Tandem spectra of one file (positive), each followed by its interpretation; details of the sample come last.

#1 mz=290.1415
74.0063 148 C2H4NS+
74.0604 38
81.0702 197 C6H9+
84.9600 55
86.0966 53 C5H12N+
90.9768 149
91.0544 45 C7H7+
93.0701 999 C7H9+
94.0735 48
95.0494 44 C6H7O+
95.0856 55 C7H11+
105.0700 60 C8H9+
107.0857 552 C8H11+
109.0650 50 C7H9O+
109.1013 123 C8H13+
111.0806 360 C7H11O+
114.0917 44 C6H12NO+
121.0647 45 C8H9O+
121.1011 101 C9H13+
122.0271 106 C3H8NO2S+
123.1169 372 C9H15+
125.0962 107 C8H13O+
129.1020 108
133.1013 249 C10H13+
143.1179 36
144.1023 57 C7H14NO2+
151.1121 309 C10H15O+
169.1220 92 C10H17O2+
183.0830 50 C10H15OS+
184.9997 212
192.9107 46
248.9017 99
272.1032 96
272.1330 94 C13H22NO3S+
273.1161 249 C13H21O4S+
290.1416 49 precursor
-> C13H24NO4S+; most likely C13H23NO4S as [M+H]+. No structure assigned. Confidence 0.82. It comes off at 64 s.

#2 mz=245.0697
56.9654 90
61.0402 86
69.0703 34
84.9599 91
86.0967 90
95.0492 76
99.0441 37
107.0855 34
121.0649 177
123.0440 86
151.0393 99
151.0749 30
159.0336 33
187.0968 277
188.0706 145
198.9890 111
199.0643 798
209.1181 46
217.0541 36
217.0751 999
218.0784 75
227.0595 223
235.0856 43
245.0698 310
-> Neutral losses: H2O to 227.0595, CO to 217.0751, CH2O2 to 199.0643. Low-mass fragments fit 86.0967 C5H12N+. Candidate ion formulas, none certain: C10H14ClN2O3+, score 0.21. It comes off at 59 s.

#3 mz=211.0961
87.0443 40
105.0337 542 C7H5O+
106.0369 42
123.0443 33
133.1014 32
149.0600 999 C9H9O2+
150.0634 117
211.0938 95
-> [M+H]+ of C11H14O4; a weak lead is 2-(2-Hydroxyethoxy)ethyl benzoate, O=C(OCCOCCO)c1ccccc1 or something close to it. Class: Benzene and substituted derivatives. Confidence 0.52. It comes off at 63 s.
Structure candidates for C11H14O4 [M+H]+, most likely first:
  2-(2-Hydroxyethoxy)ethyl benzoate, O=C(OCCOCCO)c1ccccc1 (0.44)
  something else (0.56)

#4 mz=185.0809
79.0544 93 C6H7+
81.0703 72 C6H9+
84.0446 60
84.9599 654
85.0286 97 C4H5O2+
85.0650 190 C5H9O+
93.0700 91 C7H9+
95.0856 78 C7H11+
97.0649 117 C6H9O+
102.9705 130
107.0489 65 C7H7O+
107.0858 120 C8H11+
109.0649 165 C7H9O+
111.0805 135 C7H11O+
113.9640 153
114.9564 66
116.9722 77
117.9798 136
121.0649 236 C8H9O+
121.1011 86
123.0805 86 C8H11O+
125.0598 999 C7H9O2+
125.0960 61
125.9862 83
126.0549 136
126.0634 70
139.0753 223 C8H11O2+
141.0549 72 C7H9O3+
143.9969 178
149.0600 188 C9H9O2+
149.0957 61
151.0755 107
153.0551 95 C8H9O3+
167.0703 125 C9H11O3+
167.1071 145
185.0807 144 precursor
-> C9H13O4+; most likely C9H12O4 as [M+H]+. No structure assigned. Confidence 0.80. It comes off at 62 s.

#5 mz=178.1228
55.9349 20
56.9653 20
58.0657 186 C3H8N+
59.0734 16
73.0288 100
81.0702 22 C6H9+
88.9686 19
89.0599 22
91.0543 97 C7H7+
97.0650 15
99.0806 40 C6H11O+
105.0338 22 C7H5O+
105.0701 16
119.0493 418 C8H7O+
120.0526 38
128.9509 67
131.0016 24
135.9454 25
136.0739 29
146.9616 42
149.0124 76
153.9561 18
167.0231 18
178.1228 999 precursor
-> C11H16NO+; most likely C11H16NO as [M]+. No structure assigned. Confidence 0.82. It comes off at 64 s.
Structure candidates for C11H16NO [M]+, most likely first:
  trimethyl(phenacyl)azanium, C[N+](C)(C)CC(=O)c1ccccc1 (0.51)
  something else (0.49)

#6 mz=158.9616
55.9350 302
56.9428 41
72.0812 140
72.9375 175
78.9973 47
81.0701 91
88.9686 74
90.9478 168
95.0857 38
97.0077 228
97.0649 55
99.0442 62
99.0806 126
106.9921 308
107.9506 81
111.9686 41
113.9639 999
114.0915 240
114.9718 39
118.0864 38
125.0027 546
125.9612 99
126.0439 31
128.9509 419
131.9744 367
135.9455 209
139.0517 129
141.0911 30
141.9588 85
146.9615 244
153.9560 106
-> Likely inorganic or metal-containing ion. Confidence 0.80. It comes off at 61 s.

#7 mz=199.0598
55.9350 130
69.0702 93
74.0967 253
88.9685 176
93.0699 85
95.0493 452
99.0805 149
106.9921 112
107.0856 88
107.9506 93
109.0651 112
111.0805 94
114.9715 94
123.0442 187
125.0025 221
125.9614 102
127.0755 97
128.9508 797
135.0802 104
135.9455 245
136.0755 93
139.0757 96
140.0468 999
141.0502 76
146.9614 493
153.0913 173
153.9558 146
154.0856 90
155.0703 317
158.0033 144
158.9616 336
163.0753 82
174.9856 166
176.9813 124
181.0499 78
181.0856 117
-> C9H11O5+; most likely C9H10O5 as [M+H]+. No structure assigned. Much of the strong signal is not assigned to this ion. It comes off at 61 s.

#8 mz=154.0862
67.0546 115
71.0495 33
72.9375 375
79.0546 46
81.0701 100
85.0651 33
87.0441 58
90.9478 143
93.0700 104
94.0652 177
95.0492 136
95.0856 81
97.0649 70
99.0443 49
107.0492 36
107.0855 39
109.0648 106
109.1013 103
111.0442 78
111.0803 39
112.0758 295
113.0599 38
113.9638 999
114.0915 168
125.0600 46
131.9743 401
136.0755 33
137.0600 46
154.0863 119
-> Best ion formula, uncertain: C8H12NO2+. Much of the strong signal is not assigned to this ion. It comes off at 65 s.

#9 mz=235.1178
57.0704 116 C4H9+
69.0336 31
84.9599 59
87.0443 136 C4H7O2+
88.0216 31
89.0599 114 C4H9O2+
93.0701 36
95.0495 40 C6H7O+
95.0853 48 C7H11+
103.0390 163 C4H7O3+
105.0700 46 C8H9+
114.0552 167
114.0914 119
115.0758 39
121.0650 999 C8H9O+
122.0684 118
127.0505 61
128.0538 60
130.0506 63
131.0708 31
132.0808 130
135.0806 59 C9H11O+
153.0914 149 C9H13O2+
175.0762 31
177.0554 105
178.0867 213
179.1066 154
181.0865 46 C10H13O3+
189.0445 37
190.1222 256
193.9303 45
199.0967 58 C10H15O4+
210.9510 33
217.1058 39
-> C10H19O6+; most likely C10H18O6 as [M+H]+. No structure assigned. Confidence 0.82. It comes off at 66 s.

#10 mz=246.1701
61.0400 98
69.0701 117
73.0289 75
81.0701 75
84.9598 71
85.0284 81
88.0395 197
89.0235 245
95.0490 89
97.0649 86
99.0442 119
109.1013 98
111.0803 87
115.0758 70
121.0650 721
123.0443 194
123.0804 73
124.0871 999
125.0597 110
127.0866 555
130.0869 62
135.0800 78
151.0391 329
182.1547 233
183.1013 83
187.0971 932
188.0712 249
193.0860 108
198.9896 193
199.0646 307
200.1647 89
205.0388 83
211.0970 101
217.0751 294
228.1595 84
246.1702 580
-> The ion is C12H24NO4+. It comes off at 62 s.

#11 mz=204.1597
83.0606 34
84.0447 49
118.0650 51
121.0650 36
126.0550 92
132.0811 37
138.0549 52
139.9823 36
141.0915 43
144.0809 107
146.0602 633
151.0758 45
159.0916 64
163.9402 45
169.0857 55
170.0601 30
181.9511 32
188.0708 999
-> Best ion formula, uncertain: C10H22NO3+. This scan alone may not settle the call. Much of the strong signal is not assigned to this ion. It comes off at 66 s.

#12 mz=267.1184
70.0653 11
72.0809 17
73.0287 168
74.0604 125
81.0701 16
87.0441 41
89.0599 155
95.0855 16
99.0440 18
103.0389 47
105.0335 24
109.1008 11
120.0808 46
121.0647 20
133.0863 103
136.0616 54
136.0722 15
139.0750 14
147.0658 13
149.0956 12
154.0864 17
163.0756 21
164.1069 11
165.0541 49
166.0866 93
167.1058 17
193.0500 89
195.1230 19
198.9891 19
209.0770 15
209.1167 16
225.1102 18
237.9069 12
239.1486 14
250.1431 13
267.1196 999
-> Low-mass fragments fit 109.1008 C8H13+, 103.0389 C4H7O3+, 95.0855 C7H11+, 89.0599 C4H9O2+, 87.0441 C4H7O2+, 74.0604 C3H8NO+, 73.0287 C3H5O2+, 72.0809 C4H10N+, 70.0653 C4H8N+. Candidate ion formulas, none certain: C9H19N2O7+, score 0.11. It comes off at 65 s.

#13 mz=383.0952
69.0340 28 C4H5O+
73.0288 21 C3H5O2+
74.0966 17
79.0428 16
85.0286 236 C4H5O2+
96.9122 18
97.0285 38 C5H5O2+
99.0439 40 C5H7O2+
103.0391 237 C4H7O3+
109.0284 31 C6H5O2+
127.0391 388 C6H7O3+
140.0684 169
145.0499 150 C6H9O4+
157.0496 35 C7H9O4+
163.0604 111 C6H11O5+
182.2307 21
184.0743 24
185.0425 184 C6H10NaO5+
214.0836 22
221.0425 167 C9H10NaO5+
225.8320 20
255.3032 19
283.1064 25
337.8990 20
383.0950 999 precursor
-> C15H20NaO10+; most likely C15H20O10 as [M+Na]+. No structure assigned. Confidence 0.73. It comes off at 60 s.

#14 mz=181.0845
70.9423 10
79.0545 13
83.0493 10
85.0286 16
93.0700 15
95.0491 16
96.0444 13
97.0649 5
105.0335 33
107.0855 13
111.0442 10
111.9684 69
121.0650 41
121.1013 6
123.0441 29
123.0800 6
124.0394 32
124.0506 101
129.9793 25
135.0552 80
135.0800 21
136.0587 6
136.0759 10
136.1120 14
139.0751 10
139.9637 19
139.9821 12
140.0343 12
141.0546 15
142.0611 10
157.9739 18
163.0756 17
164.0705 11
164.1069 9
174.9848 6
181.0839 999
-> Best ion formula, uncertain: C8H14NaO3+. This scan alone may not settle the call. It comes off at 66 s.

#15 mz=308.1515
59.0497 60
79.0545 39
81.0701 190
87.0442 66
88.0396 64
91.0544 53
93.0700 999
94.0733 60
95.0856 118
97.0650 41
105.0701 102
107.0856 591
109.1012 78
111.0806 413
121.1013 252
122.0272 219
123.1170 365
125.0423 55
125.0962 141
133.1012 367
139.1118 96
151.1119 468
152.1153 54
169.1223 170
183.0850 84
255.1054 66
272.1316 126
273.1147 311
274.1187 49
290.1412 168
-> Neutral losses: H2O to 290.1412, H2O + NH3 to 273.1147, 2 H2O to 272.1316. Candidate ion formulas, none certain: C13H26NO5S+, score 0.78. The first would be C13H25NO5S as [M+H]+. Assuming C13H26NO5S+: fragments: 290.1412 C13H24NO4S+, 273.1147 C13H21O4S+, 272.1316 C13H22NO3S+, 255.1054 C13H19O3S+, 183.0850 C10H15OS+, 169.1223 C10H17O2+, 151.1119 C10H15O+, 139.1118 C9H15O+, 133.1012 C10H13+, 125.0962 C8H13O+, 125.0423 C7H9S+, 123.1170 C9H15+, 122.0272 C3H8NO2S+, 121.1013 C9H13+, 111.0806 C7H11O+, 109.1012 C8H13+, 107.0856 C8H11+, 105.0701 C8H9+, 97.0650 C6H9O+, 95.0856 C7H11+, 93.0700 C7H9+, 91.0544 C7H7+, 88.0396 C3H6NO2+, 87.0442 C4H7O2+, 81.0701 C6H9+, 59.0497 C3H7O+. It comes off at 63 s.

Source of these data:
Organism or sample type: Homo sapiens
Mass spectrometer: Q Exactive
This injection: method: C18 reverse phase, positive ESI, Q Exactive; extract: ethanol-water (9:1); material: feces; time: day 6
Tags: SEED, untargeted metabolomics, fecal
MassIVE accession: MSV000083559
